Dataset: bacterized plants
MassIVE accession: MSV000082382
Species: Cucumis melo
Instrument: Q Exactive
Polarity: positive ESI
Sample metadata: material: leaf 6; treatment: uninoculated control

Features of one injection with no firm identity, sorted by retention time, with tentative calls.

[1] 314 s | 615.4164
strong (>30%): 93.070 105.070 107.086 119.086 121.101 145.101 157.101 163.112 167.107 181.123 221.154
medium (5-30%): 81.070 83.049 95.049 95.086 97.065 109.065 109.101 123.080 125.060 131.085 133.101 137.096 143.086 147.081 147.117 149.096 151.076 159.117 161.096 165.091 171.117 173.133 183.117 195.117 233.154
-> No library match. Formula candidates: C39H55N2O4+ (score 0.39, explains 100%). By mass alone: 173.133 C13H17+, 171.117 C13H15+, 165.091 C10H13O2+, 163.112 C11H15O+, 159.117 C12H15+, 157.101 C12H13+, 151.076 C9H11O2+, 149.096 C10H13O+, 147.117 C11H15+, 145.101 C11H13+, 143.086 C11H11+, 137.096 C9H13O+, 133.101 C10H13+, 131.085 C10H11+, 125.060 C7H9O2+, 123.080 C8H11O+, 121.101 C9H13+, 119.086 C9H11+, 109.101 C8H13+, 109.065 C7H9O+, 107.086 C8H11+, 105.070 C8H9+, 97.065 C6H9O+, 95.086 C7H11+, 95.049 C6H7O+, 93.070 C7H9+, 83.049 C5H7O+, 81.070 C6H9+.

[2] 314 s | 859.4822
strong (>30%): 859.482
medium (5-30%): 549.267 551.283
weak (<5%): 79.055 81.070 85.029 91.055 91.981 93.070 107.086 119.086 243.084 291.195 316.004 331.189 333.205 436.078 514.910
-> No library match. No formula scored well. By mass alone: 119.086 C9H11+, 107.086 C8H11+, 93.070 C7H9+, 91.055 C7H7+, 85.029 C4H5O2+, 81.070 C6H9+, 79.055 C6H7+.

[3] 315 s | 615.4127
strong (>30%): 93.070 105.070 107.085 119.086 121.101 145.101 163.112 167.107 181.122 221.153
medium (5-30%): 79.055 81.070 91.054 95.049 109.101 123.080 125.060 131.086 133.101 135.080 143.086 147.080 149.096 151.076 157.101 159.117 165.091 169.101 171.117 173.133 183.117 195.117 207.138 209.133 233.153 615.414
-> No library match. Formula candidates: C33H59O10+ (score 0.23, explains 100%). By mass alone: 173.133 C13H17+, 171.117 C13H15+, 169.101 C13H13+, 163.112 C11H15O+, 159.117 C12H15+, 157.101 C12H13+, 149.096 C10H13O+, 145.101 C11H13+, 143.086 C11H11+, 135.080 C9H11O+, 133.101 C10H13+, 131.086 C10H11+, 125.060 C7H9O2+, 121.101 C9H13+, 119.086 C9H11+, 109.101 C8H13+, 107.085 C8H11+, 105.070 C8H9+, 95.049 C6H7O+, 93.070 C7H9+, 91.054 C7H7+, 81.070 C6H9+, 79.055 C6H7+.

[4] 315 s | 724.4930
strong (>30%): 595.472
medium (5-30%): 79.054 [C6H7+] 81.070 [C6H9+] 91.054 [C7H7+] 93.070 [C7H9+] 95.086 [C7H11+] 105.070 [C8H9+] 107.086 [C8H11+] 109.101 [C8H13+] 119.086 [C9H11+] 121.101 [C9H13+] 131.086 [C10H11+] 133.101 [C10H13+] 135.117 [C10H15+] 161.133 [C12H17+] 169.026 [C4H10O5P+] 173.132 [C13H17+] 261.221 [C18H29O+]
weak (<5%): 83.086 97.065 113.000 117.070 123.080 123.117 145.102 [C11H13+] 147.117 [C11H15+] 149.133 [C11H17+] 159.117 [C12H15+] 163.149 181.123 187.148 243.211 317.247 335.258 [C21H35O3+]
-> Best ion formula, uncertain: C40H71NO8P+.

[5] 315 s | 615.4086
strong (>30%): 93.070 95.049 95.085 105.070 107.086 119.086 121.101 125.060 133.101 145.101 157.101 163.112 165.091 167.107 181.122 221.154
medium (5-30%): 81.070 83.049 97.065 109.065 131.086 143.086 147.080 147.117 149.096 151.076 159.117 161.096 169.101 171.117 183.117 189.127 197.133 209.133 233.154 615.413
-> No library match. Formula candidates: C33H59O10+ (score 0.23, explains 100%). By mass alone: 171.117 C13H15+, 169.101 C13H13+, 163.112 C11H15O+, 159.117 C12H15+, 157.101 C12H13+, 149.096 C10H13O+, 147.117 C11H15+, 145.101 C11H13+, 143.086 C11H11+, 133.101 C10H13+, 131.086 C10H11+, 125.060 C7H9O2+, 121.101 C9H13+, 119.086 C9H11+, 109.065 C7H9O+, 107.086 C8H11+, 105.070 C8H9+, 97.065 C6H9O+, 95.085 C7H11+, 95.049 C6H7O+, 93.070 C7H9+, 83.049 C5H7O+, 81.070 C6H9+.

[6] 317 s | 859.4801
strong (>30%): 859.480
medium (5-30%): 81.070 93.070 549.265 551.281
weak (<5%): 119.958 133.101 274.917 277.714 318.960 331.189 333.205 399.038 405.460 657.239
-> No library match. No formula scored well. By mass alone: 93.070 C7H9+, 81.070 C6H9+.

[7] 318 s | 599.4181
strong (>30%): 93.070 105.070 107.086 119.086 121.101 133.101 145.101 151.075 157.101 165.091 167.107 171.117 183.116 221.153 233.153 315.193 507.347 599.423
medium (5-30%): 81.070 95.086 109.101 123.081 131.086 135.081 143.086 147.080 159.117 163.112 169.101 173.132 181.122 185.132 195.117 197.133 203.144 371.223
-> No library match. No formula scored well. By mass alone: 173.132 C13H17+, 171.117 C13H15+, 169.101 C13H13+, 163.112 C11H15O+, 159.117 C12H15+, 157.101 C12H13+, 145.101 C11H13+, 143.086 C11H11+, 135.081 C9H11O+, 133.101 C10H13+, 131.086 C10H11+, 123.081 C8H11O+, 121.101 C9H13+, 119.086 C9H11+, 109.101 C8H13+, 107.086 C8H11+, 105.070 C8H9+, 95.086 C7H11+, 93.070 C7H9+, 81.070 C6H9+.

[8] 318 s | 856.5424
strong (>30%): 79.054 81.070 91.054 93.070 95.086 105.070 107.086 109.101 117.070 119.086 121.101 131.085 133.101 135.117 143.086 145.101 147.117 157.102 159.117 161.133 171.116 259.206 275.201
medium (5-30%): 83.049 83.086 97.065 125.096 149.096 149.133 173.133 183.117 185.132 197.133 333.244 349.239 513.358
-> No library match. No formula scored well. By mass alone: 173.133 C13H17+, 171.116 C13H15+, 161.133 C12H17+, 159.117 C12H15+, 157.102 C12H13+, 149.133 C11H17+, 149.096 C10H13O+, 147.117 C11H15+, 145.101 C11H13+, 143.086 C11H11+, 135.117 C10H15+, 133.101 C10H13+, 131.085 C10H11+, 125.096 C8H13O+, 121.101 C9H13+, 119.086 C9H11+, 117.070 C9H9+, 109.101 C8H13+, 107.086 C8H11+, 105.070 C8H9+, 97.065 C6H9O+, 95.086 C7H11+, 93.070 C7H9+, 91.054 C7H7+, 83.086 C6H11+, 83.049 C5H7O+, 81.070 C6H9+, 79.054 C6H7+. Possible markers: 91.054 (benzyl or tropylium).

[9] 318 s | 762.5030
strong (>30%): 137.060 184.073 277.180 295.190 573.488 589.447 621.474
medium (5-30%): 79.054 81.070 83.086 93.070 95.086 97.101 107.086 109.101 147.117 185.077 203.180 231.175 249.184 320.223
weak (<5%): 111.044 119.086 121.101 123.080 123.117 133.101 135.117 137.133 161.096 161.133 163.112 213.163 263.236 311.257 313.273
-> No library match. No formula scored well. By mass alone: 147.117 C11H15+, 109.101 C8H13+, 107.086 C8H11+, 97.101 C7H13+, 95.086 C7H11+, 93.070 C7H9+, 83.086 C6H11+, 81.070 C6H9+, 79.054 C6H7+.

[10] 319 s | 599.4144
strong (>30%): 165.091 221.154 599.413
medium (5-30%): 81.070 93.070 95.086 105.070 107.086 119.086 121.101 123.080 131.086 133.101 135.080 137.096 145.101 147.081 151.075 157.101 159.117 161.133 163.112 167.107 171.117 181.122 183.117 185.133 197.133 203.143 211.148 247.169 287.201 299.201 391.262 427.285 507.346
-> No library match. Formula candidates: C33H59O9+ (score 0.42, explains 100%). By mass alone: 171.117 C13H15+, 163.112 C11H15O+, 161.133 C12H17+, 159.117 C12H15+, 157.101 C12H13+, 145.101 C11H13+, 137.096 C9H13O+, 135.080 C9H11O+, 133.101 C10H13+, 131.086 C10H11+, 123.080 C8H11O+, 121.101 C9H13+, 119.086 C9H11+, 107.086 C8H11+, 105.070 C8H9+, 95.086 C7H11+, 93.070 C7H9+, 81.070 C6H9+.

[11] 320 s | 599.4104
strong (>30%): 165.091 [C10H13O2+] 221.154 [C14H21O2+] 599.411 [precursor]
medium (5-30%): 81.070 [C6H9+] 93.070 [C7H9+] 95.086 [C7H11+] 105.070 [C8H9+] 107.086 [C8H11+] 119.086 [C9H11+] 121.101 [C9H13+] 123.081 [C8H11O+] 133.101 [C10H13+] 135.081 [C9H11O+] 137.096 [C9H13O+] 145.101 [C11H13+] 147.081 [C10H11O+] 151.076 [C9H11O2+] 157.101 [C12H13+] 159.117 [C12H15+] 161.132 [C12H17+] 163.112 [C11H15O+] 167.107 [C10H15O2+] 169.101 [C13H13+] 171.117 [C13H15+] 181.122 [C11H17O2+] 183.117 [C14H15+] 185.133 [C14H17+] 203.143 [C14H19O+] 207.138 [C13H19O2+] 211.148 [C16H19+] 247.169 [C16H23O2+] 287.201 [C19H27O2+] 299.201 [C20H27O2+] 391.263 [C27H35O2+] 427.285 [C27H39O4+] 507.347 [C33H47O4+ loss of C7H8]
-> Best ion formula, uncertain: C40H55O4+.

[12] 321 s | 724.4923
strong (>30%): 93.070 [C7H9+] 595.473
medium (5-30%): 79.054 [C6H7+] 81.070 [C6H9+] 91.054 [C7H7+] 95.086 [C7H11+] 105.070 [C8H9+] 107.086 [C8H11+] 109.101 [C8H13+] 119.086 [C9H11+] 121.101 [C9H13+] 131.086 [C10H11+] 133.101 [C10H13+] 135.117 [C10H15+] 145.101 [C11H13+] 147.117 [C11H15+] 149.133 [C11H17+] 159.117 [C12H15+] 169.026 [C4H10O5P+] 173.133 [C13H17+] 261.221 [C18H29O+] 335.258 [C21H35O3+]
weak (<5%): 83.086 95.050 113.000 [CH6O4P+] 117.070 123.117 161.133 [C12H17+] 163.149 175.148 187.148 243.210 317.246
-> Best ion formula, uncertain: C40H71NO8P+.

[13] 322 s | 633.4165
strong (>30%): 119.085 [C9H11+] 145.101 [C11H13+] 163.112 [C11H15O+] 165.091 [C10H13O2+] 181.122 [C11H17O2+] 193.123 [C12H17O2+] 221.154 [C14H21O2+]
medium (5-30%): 81.070 [C6H9+] 93.070 [C7H9+] 95.049 [C6H7O+] 95.086 [C7H11+] 105.070 [C8H9+] 107.086 [C8H11+] 109.065 [C7H9O+] 121.101 [C9H13+] 123.080 [C8H11O+] 125.060 [C7H9O2+] 131.086 [C10H11+] 133.101 [C10H13+] 135.081 [C9H11O+] 143.085 [C11H11+] 147.081 [C10H11O+] 147.117 [C11H15+] 151.075 [C9H11O2+] 157.101 [C12H13+] 159.117 [C12H15+] 171.117 [C13H15+] 175.112 [C12H15O+] 183.118 [C14H15+] 189.127 [C13H17O+] 197.132 [C15H17+] 203.143 [C14H19O+] 207.138 [C13H19O2+] 249.147 286.192 [C19H26O2+•] 633.411 [precursor]
-> Best ion formula, uncertain: C40H57O6+.

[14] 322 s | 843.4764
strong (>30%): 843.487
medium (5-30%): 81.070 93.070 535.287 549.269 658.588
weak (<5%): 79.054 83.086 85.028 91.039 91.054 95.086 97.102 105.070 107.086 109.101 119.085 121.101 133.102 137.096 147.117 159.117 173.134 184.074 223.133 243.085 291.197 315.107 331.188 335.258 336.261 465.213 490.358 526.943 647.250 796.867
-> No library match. No formula scored well. By mass alone: 159.117 C12H15+, 147.117 C11H15+, 137.096 C9H13O+, 133.102 C10H13+, 121.101 C9H13+, 119.085 C9H11+, 109.101 C8H13+, 107.086 C8H11+, 105.070 C8H9+, 97.102 C7H13+, 95.086 C7H11+, 93.070 C7H9+, 91.054 C7H7+, 91.039 C3H7O3+, 85.028 C4H5O2+, 83.086 C6H11+, 81.070 C6H9+, 79.054 C6H7+. Possible markers: 91.054 (benzyl or tropylium).

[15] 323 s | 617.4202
strong (>30%): 81.070 [C6H9+] 83.086 [C6H11+] 93.070 [C7H9+] 95.049 [C6H7O+] 95.086 [C7H11+] 97.065 [C6H9O+] 105.070 [C8H9+] 107.085 [C8H11+] 109.101 [C8H13+] 119.086 [C9H11+] 121.101 [C9H13+] 123.081 [C8H11O+] 125.096 [C8H13O+] 131.085 [C10H11+] 133.101 [C10H13+] 135.117 [C10H15+] 143.086 [C11H11+] 145.101 [C11H13+] 147.117 [C11H15+] 157.101 [C12H13+] 159.117 [C12H15+] 163.112 [C11H15O+] 167.107 [C10H15O2+] 169.101 [C13H13+] 171.117 [C13H15+] 173.132 [C13H17+] 181.122 [C11H17O2+] 183.116 [C14H15+] 197.133 [C15H17+] 209.133 [C16H17+] 221.154 [C14H21O2+] 233.154 [C15H21O2+] 617.419 [precursor]
medium (5-30%): 91.054 [C7H7+] 185.133 [C14H17+] 203.143 [C14H19O+]
-> Best ion formula, uncertain: C40H57O5+. Class: Prenol lipids.

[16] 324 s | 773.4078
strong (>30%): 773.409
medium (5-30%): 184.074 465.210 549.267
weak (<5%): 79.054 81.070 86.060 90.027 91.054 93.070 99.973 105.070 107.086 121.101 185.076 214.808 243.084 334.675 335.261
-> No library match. No formula scored well. By mass alone: 121.101 C9H13+, 107.086 C8H11+, 105.070 C8H9+, 93.070 C7H9+, 91.054 C7H7+, 86.060 C4H8NO+, 81.070 C6H9+, 79.054 C6H7+.
